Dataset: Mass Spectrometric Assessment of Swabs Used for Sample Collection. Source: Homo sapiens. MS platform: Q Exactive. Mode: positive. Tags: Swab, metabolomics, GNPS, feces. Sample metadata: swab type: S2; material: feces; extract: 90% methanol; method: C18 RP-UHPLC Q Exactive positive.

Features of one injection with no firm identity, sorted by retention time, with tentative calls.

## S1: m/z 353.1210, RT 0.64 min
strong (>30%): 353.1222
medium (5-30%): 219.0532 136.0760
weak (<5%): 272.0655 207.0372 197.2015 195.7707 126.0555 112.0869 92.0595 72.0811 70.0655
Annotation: Fragments with one fitting formula: 136.0760 C8H10NO+, 126.0555 C6H8NO2+, 112.0869 C5H10N3+, 72.0811 C4H10N+, 70.0655 C4H8N+. No formula scored well. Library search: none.

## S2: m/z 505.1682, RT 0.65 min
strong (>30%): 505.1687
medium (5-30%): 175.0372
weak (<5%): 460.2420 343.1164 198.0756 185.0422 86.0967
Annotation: Precursor loses C6H10O5 to 343.1164. Fragments with one fitting formula: 86.0967 C5H12N+. No formula scored well. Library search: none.

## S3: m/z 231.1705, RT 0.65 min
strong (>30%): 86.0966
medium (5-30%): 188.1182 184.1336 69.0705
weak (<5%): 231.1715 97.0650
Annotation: [M+H]+ of C11H22N2O3; a weak lead is H-Ile-Val-OH, CCC(C)C(N)C(=O)NC(C(=O)O)C(C)C or something close to it. Likely class: Carboxylic acids and derivatives. (p = 0.50).
Peak assignments: 231.1715 C11H23N2O3+ precursor | 184.1336 C10H18NO2+ (CH5NO lost) | 97.0650 C6H9O+ | 86.0966 C5H12N+ | 69.0705 C5H9+
Chance of each structure for C11H22N2O3 [M+H]+: 50% H-Ile-Val-OH, CCC(C)C(N)C(=O)NC(C(=O)O)C(C)C | 6% Leucylvaline, CC(C)CC(N)C(=O)NC(C(=O)O)C(C)C | 44% other

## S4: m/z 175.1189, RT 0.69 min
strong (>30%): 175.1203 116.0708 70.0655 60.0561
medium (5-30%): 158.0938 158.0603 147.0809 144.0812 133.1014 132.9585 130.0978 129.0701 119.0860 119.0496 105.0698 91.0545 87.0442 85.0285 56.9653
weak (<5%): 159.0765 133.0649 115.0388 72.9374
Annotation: Ion formula probably C6H15N4O2+. The call may need more than this one scan. (p = 0.60).
Peak assignments: 175.1203 C6H15N4O2+ precursor | 130.0978 C5H12N3O+ (CH3NO lost) | 116.0708 C5H10NO2+ (CH5N3 lost) | 87.0442 C4H7O2+ (C2H8N4 lost) | 85.0285 C4H5O2+ (C2H10N4 lost) | 70.0655 C4H8N+
Chance of each structure for C6H14N4O2 [M+H]+: 51% Arginine, NC(N)=NCCCC(N)C(=O)O | 49% other

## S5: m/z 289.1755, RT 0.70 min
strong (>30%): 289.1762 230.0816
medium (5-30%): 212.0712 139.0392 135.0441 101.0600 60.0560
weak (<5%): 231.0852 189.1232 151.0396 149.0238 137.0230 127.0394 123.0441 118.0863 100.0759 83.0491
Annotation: Ion formula probably C13H25N2O5+. This scan alone may not settle the call.

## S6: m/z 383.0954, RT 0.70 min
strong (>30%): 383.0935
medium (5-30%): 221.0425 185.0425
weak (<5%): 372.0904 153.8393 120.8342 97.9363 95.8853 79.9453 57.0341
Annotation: Ion formula probably C15H20NaO10+. (p = 0.87).
Peak assignments: 383.0935 C15H20NaO10+ precursor | 221.0425 C9H10NaO5+ | 185.0425 C6H10NaO5+ | 57.0341 C3H5O+
Chance of each structure for C15H20O10 [M+Na]+: 13% COc1cc(C(=O)OC2C(O)C(O)C(O)C(O)C2O)cc(OC)c1O | 7% Glucosyringic acid, COc1cc(C(=O)O)cc(OC)c1OC1OC(CO)C(O)C(O)C1O | 5% Benzoic acid + 1O, 2MeO, O-Hex, COc1cc(C(=O)OC2OC(CO)C(O)C(O)C2O)cc(OC)c1O | 5% COc1cc(C(=O)O)cc(CO)c1OC1OC(CO)C(O)C(O)C1O | 3% COc1cc(C(=O)OC2OC(CO)C(O)C(O)C2O)cc(O)c1OC | 67% other

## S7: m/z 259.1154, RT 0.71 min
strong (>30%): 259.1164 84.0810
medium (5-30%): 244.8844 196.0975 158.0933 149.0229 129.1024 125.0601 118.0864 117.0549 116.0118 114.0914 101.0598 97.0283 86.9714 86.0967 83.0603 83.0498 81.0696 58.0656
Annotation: Fragments with one fitting formula: 129.1024 C6H13N2O+, 118.0864 C5H12NO2+, 117.0549 C5H9O3+, 114.0914 C6H12NO+, 101.0598 C5H9O2+, 86.0967 C5H12N+, 84.0810 C5H10N+, 83.0603 C4H7N2+, 83.0498 C5H7O+, 81.0696 C6H9+, 58.0656 C3H8N+. No formula scored well. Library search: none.

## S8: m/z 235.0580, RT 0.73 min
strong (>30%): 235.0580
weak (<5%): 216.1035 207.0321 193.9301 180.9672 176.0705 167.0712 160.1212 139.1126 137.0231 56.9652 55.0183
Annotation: Ion formula probably C10H12NaO5+. This scan alone may not settle the call.

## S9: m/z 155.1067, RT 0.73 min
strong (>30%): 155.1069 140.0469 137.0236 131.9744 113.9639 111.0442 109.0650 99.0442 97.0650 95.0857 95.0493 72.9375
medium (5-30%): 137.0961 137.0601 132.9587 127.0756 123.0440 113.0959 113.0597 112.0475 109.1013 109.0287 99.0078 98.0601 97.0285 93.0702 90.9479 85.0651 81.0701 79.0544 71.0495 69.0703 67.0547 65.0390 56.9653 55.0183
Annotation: Likely formula C9H14O2 ([M+H]+, ion C9H15O2+). (p = 0.84).
Peak assignments: 155.1069 C9H15O2+ precursor | 137.0961 C9H13O+ (H2O lost) | 127.0756 C7H11O2+ (C2H4 lost) | 113.0959 C7H13O+ (C2H2O lost) | 113.0597 C6H9O2+ (C3H6 lost) | 111.0442 C6H7O2+ (C3H8 lost) | 109.1013 C8H13+ (CH2O2 lost) | 109.0650 C7H9O+ (C2H6O lost) | 99.0442 C5H7O2+ (C4H8 lost) | 97.0650 C6H9O+ (C3H6O lost) | 97.0285 C5H5O2+ (C4H10 lost) | 95.0857 C7H11+ (C2H4O2 lost) | 95.0493 C6H7O+ (C3H8O lost) | 93.0702 C7H9+ (C2H6O2 lost) | 85.0651 C5H9O+ (C4H6O lost) | 81.0701 C6H9+ (C3H6O2 lost) | 79.0544 C6H7+ (C3H8O2 lost) | 71.0495 C4H7O+ (C5H8O lost) | 69.0703 C5H9+ (C4H6O2 lost) | 67.0547 C5H7+ (C4H8O2 lost) | 65.0390 C5H5+ (C4H10O2 lost) | 55.0183 C3H3O+

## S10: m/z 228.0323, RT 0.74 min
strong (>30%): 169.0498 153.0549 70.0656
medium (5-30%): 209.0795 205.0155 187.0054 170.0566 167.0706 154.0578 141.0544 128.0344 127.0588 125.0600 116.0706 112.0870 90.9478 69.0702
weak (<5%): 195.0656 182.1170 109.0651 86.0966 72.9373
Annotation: Likely iron adduct ion: FeC8H14NO3+. This scan alone may not settle the call. (p = 0.77)

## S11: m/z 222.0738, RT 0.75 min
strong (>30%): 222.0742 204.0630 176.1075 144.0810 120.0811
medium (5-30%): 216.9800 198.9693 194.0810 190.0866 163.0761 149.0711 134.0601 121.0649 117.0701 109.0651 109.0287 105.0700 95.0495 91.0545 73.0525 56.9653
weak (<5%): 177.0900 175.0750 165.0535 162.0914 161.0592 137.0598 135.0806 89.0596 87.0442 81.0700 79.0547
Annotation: Ion formula probably C9H13NNaO4+. This ion alone may not settle the call.

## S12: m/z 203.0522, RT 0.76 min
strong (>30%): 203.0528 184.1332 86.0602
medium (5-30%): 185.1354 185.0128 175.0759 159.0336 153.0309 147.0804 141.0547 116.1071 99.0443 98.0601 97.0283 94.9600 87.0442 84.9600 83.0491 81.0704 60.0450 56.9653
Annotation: Ion formula probably C6H12NaO6+. Much of the strong signal is not assigned to this ion.

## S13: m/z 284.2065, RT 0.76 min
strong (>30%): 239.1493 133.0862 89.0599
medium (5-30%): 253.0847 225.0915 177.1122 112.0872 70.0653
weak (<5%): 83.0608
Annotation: Tentatively 3,6,9,12,15-Pentaoxaheptadecan-1-ol, CCOCCOCCOCCOCCOCCO (C12H26O6, [M+NH4]+). Likely class: Organooxygen compounds. (p = 0.53).
Peak assignments: 239.1493 C10H23O6+ (C2H7N lost) | 133.0862 C6H13O3+ | 89.0599 C4H9O2+
Chance of each structure for C12H26O6 [M+NH4]+: 53% 3,6,9,12,15-Pentaoxaheptadecan-1-ol, CCOCCOCCOCCOCCOCCO | 47% other

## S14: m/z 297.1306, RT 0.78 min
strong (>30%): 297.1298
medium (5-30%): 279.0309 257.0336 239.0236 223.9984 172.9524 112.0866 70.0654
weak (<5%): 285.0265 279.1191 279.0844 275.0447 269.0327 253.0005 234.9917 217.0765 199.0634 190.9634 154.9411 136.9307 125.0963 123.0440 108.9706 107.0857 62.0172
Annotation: Fragments with one fitting formula: 125.0963 C8H13O+, 112.0866 C5H10N3+, 107.0857 C8H11+, 70.0654 C4H8N+. No formula scored well. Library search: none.

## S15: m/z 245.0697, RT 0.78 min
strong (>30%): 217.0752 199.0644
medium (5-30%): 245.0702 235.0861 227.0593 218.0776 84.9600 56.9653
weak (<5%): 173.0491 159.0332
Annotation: Likely metal adduct ion. (p = 0.85)

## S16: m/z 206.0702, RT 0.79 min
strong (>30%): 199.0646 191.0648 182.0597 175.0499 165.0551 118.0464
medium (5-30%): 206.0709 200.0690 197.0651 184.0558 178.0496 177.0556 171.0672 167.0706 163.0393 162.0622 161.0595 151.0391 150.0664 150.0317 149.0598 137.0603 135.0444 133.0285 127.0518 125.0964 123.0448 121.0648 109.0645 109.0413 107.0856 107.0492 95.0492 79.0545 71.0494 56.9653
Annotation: Likely calcium adduct ion: CaC7H15N2ONa+. (p = 0.53)
